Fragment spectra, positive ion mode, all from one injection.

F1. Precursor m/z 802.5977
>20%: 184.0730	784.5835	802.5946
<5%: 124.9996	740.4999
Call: Tentative composition C44H85NO9P+. A better scan would help confirm this. Retention 309 s.

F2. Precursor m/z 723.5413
>20%: 664.4670 [C36H68NNaO6P+ (C3H9N lost)]	723.5422 [precursor]
5-20%: 540.4758 [C34H63NNaO2+]
<5%: 146.9839	518.4846
Call: A weak lead: SM 34:2;O2, C39H77N2O6P, [M+Na]+. Estimated probability 0.55. Retention 319 s.

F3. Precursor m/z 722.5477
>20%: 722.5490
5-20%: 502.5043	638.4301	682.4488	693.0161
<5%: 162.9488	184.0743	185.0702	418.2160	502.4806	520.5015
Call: Tentative composition C42H77NO6P+. Retention 347 s.

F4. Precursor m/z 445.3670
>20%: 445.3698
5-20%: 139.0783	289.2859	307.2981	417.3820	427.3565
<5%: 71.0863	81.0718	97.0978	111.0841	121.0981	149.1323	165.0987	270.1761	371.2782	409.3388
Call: Tentative composition C29H49O3+. Retention 352 s.

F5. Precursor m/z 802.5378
>20%: 802.5372 [precursor]
5-20%: 619.4683	743.4619 [C41H69NaO8P+ (C3H9N lost)]
<5%: 146.9805	184.0740	313.2780	444.2253	597.4701	597.5179	742.5255	744.5358	744.5771	780.5496	781.5582	799.9909
Call: Probably PC 36:5, C44H78NO8P, as [M+Na]+. Estimated probability 0.83. Retention 353 s.

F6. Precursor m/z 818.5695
>20%: 818.5703 [precursor]
5-20%: 184.0727 [C9H12O4+•]
<5%: 759.4382
Call: Tentative composition C47H81NO8P+. Estimated probability 0.73. Retention 356 s.

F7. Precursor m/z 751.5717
>20%: 692.5014 [C38H72NNaO6P+ (C3H9N lost)]	751.5706 [precursor]
5-20%: 568.5082
<5%: 215.1802	546.5211	579.5273	692.5529
Call: Probably SM 36:2;O2, C41H81N2O6P, as [M+Na]+. Estimated probability 0.81. Retention 364 s.

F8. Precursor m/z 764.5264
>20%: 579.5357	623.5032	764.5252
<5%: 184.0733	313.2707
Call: Tentative composition C43H75NO8P+. A better scan would help confirm this. Retention 374 s.

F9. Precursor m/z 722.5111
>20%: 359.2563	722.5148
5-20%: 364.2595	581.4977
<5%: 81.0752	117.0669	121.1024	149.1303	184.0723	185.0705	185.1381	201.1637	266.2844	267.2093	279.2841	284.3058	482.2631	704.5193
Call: Tentative composition C41H73NO7P+. The call may need more than this one scan. Retention 378 s.

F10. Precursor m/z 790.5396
>20%: 184.0740 [C5H15NO4P+]	649.5206 [C43H69O4+]
5-20%: 605.5472	788.0620
<5%: 124.9993	550.3284
Call: Tentative composition C45H77NO8P+. Likely class: Glycerophospholipids. Estimated probability 0.83. Retention 384 s.

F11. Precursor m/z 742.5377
>20%: 601.5200 [C39H69O4+]
5-20%: 184.0738 [C5H15NO4P+]
Call: Tentative composition C41H77NO8P+. Likely class: Glycerophospholipids. Estimated probability 0.83. Retention 390 s.

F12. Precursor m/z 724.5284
>20%: 361.2744 [C23H37O3+]	364.2613 [C18H39NO4P+]	724.5281 [precursor]
5-20%: 583.5078 [C39H67O3+]
<5%: 119.0853	121.1013	129.0602	131.0854	133.1007	147.1166	157.1009	171.1157	185.1306	203.1802 [C15H23+]	266.2849 [C18H36N+]	269.2262	279.2692 [C19H35O+]	287.2400	330.2814	438.2977	484.2829 [C25H43NO6P+]	706.5159	722.2187
Call: A weak lead: PE O-36:5, C41H74NO7P, [M+H]+. Estimated probability 0.59. Retention 399 s.

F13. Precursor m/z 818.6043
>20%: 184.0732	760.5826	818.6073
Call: Tentative composition C48H85NO7P+. Retention 400 s.

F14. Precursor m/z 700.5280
>20%: 337.2745 [C21H37O3+]	364.2619 [C18H39NO4P+]	700.5304 [precursor]
5-20%: 559.5093 [C37H67O3+]
<5%: 95.0873	121.1039	123.1164	135.1187	266.2868	279.2651	306.2843	311.2554	438.3047	460.2773	682.5177
Call: A weak lead: PE O-34:3, C39H74NO7P, [M+H]+. Estimated probability 0.58. Retention 403 s.

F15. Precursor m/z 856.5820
>20%: 673.5163	856.5826 [precursor]
5-20%: 797.5141 [C45H75NaO8P+ (C3H9N lost)]
<5%: 184.0734	185.0699	651.5374 [C43H71O4+]	768.5674 [C45H80NNaO5P+ (C3H4O3 lost)]	796.4904	797.4797	797.4926	798.6144
Call: Probably PC 40:6, C48H84NO8P, as [M+Na]+. A better scan would help confirm this. Estimated probability 0.85. Retention 410 s.

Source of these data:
This injection: run type: pooled QC; method: positive mode
Study: Metabolomics Workbench ST000671 - GNPS - LCR/HCR rat mitochondrial study
